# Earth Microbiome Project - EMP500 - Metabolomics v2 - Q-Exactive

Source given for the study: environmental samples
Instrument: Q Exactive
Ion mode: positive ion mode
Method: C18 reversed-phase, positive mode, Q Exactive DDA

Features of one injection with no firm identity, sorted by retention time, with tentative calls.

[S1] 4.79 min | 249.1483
major (> 30 %) | 249.148 [C15H21O3+ (precursor)]
moderate (5–30 %) | 57.070 [C4H9+]; 81.070 [C6H9+]; 93.070 [C7H9+]; 95.085 [C7H11+]; 105.070 [C8H9+]; 107.085 [C8H11+]; 109.101 [C8H13+]; 119.085 [C9H11+]; 121.101; 133.101 [C10H13+]; 143.085 [C11H11+]; 145.101 [C11H13+]; 147.080 [C10H11O+]; 147.117 [C11H15+]; 149.132 [C11H17+]; 151.075 [C9H11O2+]; 161.096 [C11H13O+]; 161.132 [C12H17+]; 175.148 [C13H19+]; 179.070 [C10H11O3+]; 185.132 [C14H17+]; 193.086 [C11H13O3+]; 203.107 [C13H15O2+]; 203.143 [C14H19O+]; 207.101 [C12H15O3+]; 221.153 [C14H21O2+]; 231.138 [C15H19O2+]
Annotation: Ion formula C15H21O3+; adduct and structure open. A better scan would help confirm this. Confidence 0.98.

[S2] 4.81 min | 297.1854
major (> 30 %) | 99.044 [C5H7O2+]; 169.101 [C13H13+]; 171.117 [C13H15+]; 183.117 [C14H15+]; 195.117 [C15H15+]; 197.132 [C15H17+]; 237.164 [C18H21+]; 279.176; 297.185 [C20H25O2+ (precursor)]
moderate (5–30 %) | 55.055 [C4H7+]; 69.070 [C5H9+]; 81.070 [C6H9+]; 93.070 [C7H9+]; 95.086 [C7H11+]; 105.070 [C8H9+]; 131.085 [C10H11+]; 143.085 [C11H11+]; 145.101 [C11H13+]; 155.085 [C12H11+]; 157.101 [C12H13+]; 159.117 [C12H15+]; 173.132 [C13H17+]; 181.102; 196.124 [C15H16+•]; 209.132 [C16H17+]; 241.122 [C16H17O2+]; 251.180 [C19H23+]; 261.163 [C20H21+]
Annotation: Ion formula probably C20H25O2+. Confidence 0.69.

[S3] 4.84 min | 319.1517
major (> 30 %) | 319.152 [C16H24NaO5+ (precursor)]
moderate (5–30 %) | 163.075 [C10H11O2+]; 197.115 [C9H18NaO3+]
minor (≤ 5 %) | 81.070 [C6H9+]; 91.054 [C7H7+]; 93.070 [C7H9+]; 95.086 [C7H11+]; 105.070 [C8H9+]; 107.085 [C8H11+]; 109.101 [C8H13+]; 119.085 [C9H11+]; 121.101; 123.117 [C9H15+]; 131.085 [C10H11+]; 133.101 [C10H13+]; 135.080 [C9H11O+]; 135.117 [C10H15+]; 145.101 [C11H13+]; 147.117 [C11H15+]; 149.096 [C10H13O+]; 151.075 [C9H11O2+]; 157.101 [C12H13+]; 159.117 [C12H15+]; 273.185; 283.206; 284.246; 301.180; 301.217
Annotation: Ion formula probably C16H24NaO5+. Confidence 0.55.

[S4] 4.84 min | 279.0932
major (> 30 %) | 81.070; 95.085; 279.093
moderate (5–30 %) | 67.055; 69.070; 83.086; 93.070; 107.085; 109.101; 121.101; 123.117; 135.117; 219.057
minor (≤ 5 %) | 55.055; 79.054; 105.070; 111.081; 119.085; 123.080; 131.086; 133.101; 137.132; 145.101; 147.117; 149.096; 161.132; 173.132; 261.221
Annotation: Ion formula C18H16OP+; adduct and structure open.

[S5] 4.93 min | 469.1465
major (> 30 %) | 119.085 [C9H11+]; 159.117 [C12H15+]; 187.148 [C14H19+]; 423.326; 469.147 [C23H26NaO9+ (precursor)]
moderate (5–30 %) | 95.086 [C7H11+]; 107.085 [C8H11+]; 109.101 [C8H13+]; 121.101; 133.101 [C10H13+]; 145.101 [C11H13+]; 147.117 [C11H15+]; 157.101 [C12H13+]; 161.132 [C12H17+]; 173.132 [C13H17+]; 175.148 [C13H19+]; 185.132 [C14H17+]; 189.163 [C14H21+]; 199.148 [C15H19+]; 201.164 [C15H21+]; 203.143 [C14H19O+]; 205.158 [C14H21O+]; 213.164 [C16H21+]; 227.179 [C17H23+]; 231.174 [C16H23O+]; 245.190; 405.316; 451.322
Annotation: Likely formula C23H26O9 ([M+Na]+, ion C23H26NaO9+). This ion alone may not settle the call. Confidence 0.77.

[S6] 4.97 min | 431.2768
major (> 30 %) | 431.277 [C24H40NaO5+ (precursor)]
moderate (5–30 %) | 69.070 [C5H9+]; 81.070 [C6H9+]; 93.070 [C7H9+]; 95.085 [C7H11+]; 97.065 [C6H9O+]; 105.070 [C8H9+]; 107.086 [C8H11+]; 109.065 [C7H9O+]; 109.101 [C8H13+]; 119.085 [C9H11+]; 121.065 [C8H9O+]; 121.101; 133.101 [C10H13+]; 135.117 [C10H15+]; 145.101 [C11H13+]; 147.117 [C11H15+]; 149.096 [C10H13O+]; 159.117 [C12H15+]; 173.096 [C12H13O+]; 173.131 [C13H17+]; 175.112 [C12H15O+]; 185.132 [C14H17+]; 235.132 [C14H19O3+]; 395.250; 395.295; 413.259; 413.307
Annotation: Tentatively Muricholic acid, CC(CCC(=O)O)C1CCC2C3C(O)C(O)C4CC(O)CCC4(C)C3CCC12C or a related isomer (C24H40O5, [M+Na]+). Confidence 0.56.
Possible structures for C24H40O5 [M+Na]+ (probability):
  0.10 Muricholic acid, CC(CCC(=O)O)C1CCC2C3C(O)C(O)C4CC(O)CCC4(C)C3CCC12C
  0.06 3alpha,11beta,12beta-Trihydroxy-5beta-cholan-24-oic Acid, CC(CCC(=O)O)C1CCC2C3CCC4CC(O)CCC4(C)C3C(O)C(O)C12C
  0.05 1,3,12-Trihydroxycholan-24-oic acid, CC(CCC(=O)O)C1CCC2C3CCC4CC(O)CC(O)C4(C)C3CC(O)C12C
  0.03 3beta,5alpha,6beta-Trihydroxycholan-24-oic Acid, CC(CCC(=O)O)C1CCC2C3CC(O)C4(O)CC(O)CCC4(C)C3CCC12C
  0.76 none of these

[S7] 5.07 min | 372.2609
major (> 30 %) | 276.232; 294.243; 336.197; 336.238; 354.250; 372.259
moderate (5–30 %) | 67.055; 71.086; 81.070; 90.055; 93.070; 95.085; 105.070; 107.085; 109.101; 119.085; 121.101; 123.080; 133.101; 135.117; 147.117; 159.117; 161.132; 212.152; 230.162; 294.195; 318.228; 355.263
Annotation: Neutral losses: H2O to 354.250, 3 H2O to 318.228. Fragments with one fitting formula: 161.132 C12H17+, 159.117 C12H15+, 147.117 C11H15+, 135.117 C10H15+, 133.101 C10H13+, 123.080 C8H11O+, 119.085 C9H11+, 109.101 C8H13+, 107.085 C8H11+, 105.070 C8H9+, 95.085 C7H11+, 93.070 C7H9+, 90.055 C3H8NO2+, 81.070 C6H9+, 71.086 C5H11+, 67.055 C5H7+. No confident formula. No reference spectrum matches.

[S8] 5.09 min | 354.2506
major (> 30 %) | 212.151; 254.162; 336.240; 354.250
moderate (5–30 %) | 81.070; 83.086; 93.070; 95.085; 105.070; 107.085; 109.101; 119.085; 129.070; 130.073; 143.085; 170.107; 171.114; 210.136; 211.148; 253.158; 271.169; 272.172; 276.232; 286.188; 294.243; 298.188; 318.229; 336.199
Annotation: Ion formula C24H33O2+; adduct and structure open. What was isolated is the M+1 isotope of that ion.

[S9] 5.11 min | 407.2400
major (> 30 %) | 345.240 [C20H34NaO3+]; 407.241 [C21H36NaO6+ (precursor)]
moderate (5–30 %) | 109.101 [C8H13+]; 219.136 [C12H20NaO2+]; 389.229 [C21H34NaO5+]
minor (≤ 5 %) | 81.070; 95.086 [C7H11+]; 107.086; 121.101; 173.132; 237.163; 263.125 [C13H20NaO4+]; 301.213; 327.230 [C20H32NaO2+]; 353.246
Annotation: Ion formula probably C21H36NaO6+. Confidence 0.87.

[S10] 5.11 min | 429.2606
major (> 30 %) | 429.261 [C24H38NaO5+ (precursor)]
moderate (5–30 %) | 393.239; 411.249 [C24H36NaO4+]
minor (≤ 5 %) | 81.070 [C6H9+]; 93.070 [C7H9+]; 95.085 [C7H11+]; 97.065 [C6H9O+]; 105.070 [C8H9+]; 107.085 [C8H11+]; 109.101 [C8H13+]; 119.086 [C9H11+]; 121.101; 133.101 [C10H13+]; 135.116 [C10H15+]; 145.101 [C11H13+]; 147.116 [C11H15+]; 159.117 [C12H15+]; 161.096 [C11H13O+]; 161.133 [C12H17+]; 163.148 [C12H19+]; 167.068 [C7H12NaO3+]; 171.117 [C13H15+]; 175.148 [C13H19+]; 187.148 [C14H19+]; 189.164 [C14H21+]; 256.228; 257.230; 370.244
Annotation: Ion formula probably C24H38NaO5+. Confidence 0.80.

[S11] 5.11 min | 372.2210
major (> 30 %) | 276.232 [C18H30NO+]; 294.242 [C18H32NO2+]; 336.239; 354.250
moderate (5–30 %) | 55.055 [C4H7+]; 67.055 [C5H7+]; 79.054 [C6H7+]; 81.070 [C6H9+]; 93.070 [C7H9+]; 95.085 [C7H11+]; 97.101 [C7H13+]; 105.070 [C8H9+]; 107.085 [C8H11+]; 109.101 [C8H13+]; 119.086 [C9H11+]; 121.101; 125.096 [C8H13O+]; 133.101 [C10H13+]; 135.117 [C10H15+]; 147.117 [C11H15+]; 212.151; 274.216 [C18H28NO+]; 277.217 [C18H29O2+]; 284.208; 318.230; 326.254; 336.199 [C19H30NO2S+]; 354.210 [C19H32NO3S+]
Annotation: Ion formula C19H34NO4S+; adduct and structure open. Confidence 0.94.

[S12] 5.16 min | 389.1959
major (> 30 %) | 97.065 [C6H9O+]; 109.065 [C7H9O+]; 121.065 [C8H9O+]; 199.075 [C13H11O2+]; 217.086 [C13H13O3+]; 335.237; 353.247
moderate (5–30 %) | 81.070 [C6H9+]; 83.049 [C5H7O+]; 93.070 [C7H9+]; 95.085 [C7H11+]; 99.044 [C5H7O2+]; 107.085 [C8H11+]; 119.085 [C9H11+]; 121.101; 123.080 [C8H11O+]; 125.023 [C6H5O3+]; 133.101 [C10H13+]; 135.080 [C9H11O+]; 145.101 [C11H13+]; 147.117 [C11H15+]; 157.101 [C12H13+]; 159.117 [C12H15+]; 173.096 [C12H13O+]; 175.112 [C12H15O+]; 177.127 [C12H17O+]; 201.091 [C13H13O2+]; 371.257
Annotation: Likely formula C22H28O6 ([M+H]+, ion C22H29O6+). Confidence 0.71.

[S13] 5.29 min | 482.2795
major (> 30 %) | 196.112 [C14H14N+]; 264.174 [C19H22N+]
moderate (5–30 %) | 126.022; 134.096 [C9H12N+]; 197.119; 198.128 [C14H16N+]; 222.128 [C16H16N+]; 414.217 [C26H28N3O2+]; 426.218 [C27H28N3O2+]; 482.279 [C31H36N3O2+ (precursor)]
minor (≤ 5 %) | 69.070 [C5H9+]; 208.112; 236.107 [C16H14NO+]
Annotation: Likely formula C31H35N3O2 ([M+H]+, ion C31H36N3O2+). Confidence 0.84.

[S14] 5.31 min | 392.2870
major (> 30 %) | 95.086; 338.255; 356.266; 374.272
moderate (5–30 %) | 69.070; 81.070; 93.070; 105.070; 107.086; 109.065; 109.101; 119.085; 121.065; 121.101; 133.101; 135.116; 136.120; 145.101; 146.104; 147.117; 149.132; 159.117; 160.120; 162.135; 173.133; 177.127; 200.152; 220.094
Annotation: Neutral losses: 2 H2O to 356.266, 3 H2O to 338.255. Fragments with one fitting formula: 173.133 C13H17+, 159.117 C12H15+, 149.132 C11H17+, 147.117 C11H15+, 145.101 C11H13+, 135.116 C10H15+, 133.101 C10H13+, 121.065 C8H9O+, 119.085 C9H11+, 109.101 C8H13+, 109.065 C7H9O+, 107.086 C8H11+, 105.070 C8H9+, 95.086 C7H11+, 93.070 C7H9+, 81.070 C6H9+, 69.070 C5H9+. No confident formula. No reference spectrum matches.

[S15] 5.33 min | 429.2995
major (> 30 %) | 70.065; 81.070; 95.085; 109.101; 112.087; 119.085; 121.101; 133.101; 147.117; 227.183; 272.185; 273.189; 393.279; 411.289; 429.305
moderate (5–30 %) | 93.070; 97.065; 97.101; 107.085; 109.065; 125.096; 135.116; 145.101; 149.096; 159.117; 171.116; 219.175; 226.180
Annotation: Neutral losses: H2O to 411.289, 2 H2O to 393.279. Fragments with one fitting formula: 171.116 C13H15+, 159.117 C12H15+, 149.096 C10H13O+, 147.117 C11H15+, 145.101 C11H13+, 135.116 C10H15+, 133.101 C10H13+, 125.096 C8H13O+, 119.085 C9H11+, 112.087 C5H10N3+, 109.101 C8H13+, 109.065 C7H9O+, 107.085 C8H11+, 97.101 C7H13+, 97.065 C6H9O+, 95.085 C7H11+, 93.070 C7H9+, 81.070 C6H9+, 70.065 C4H8N+. Often a marker: 70.065 (proline immonium); isomers are possible. Candidate ion formulas, none certain: C20H41N6O2S+ (score 0.18, explains 95%). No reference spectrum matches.
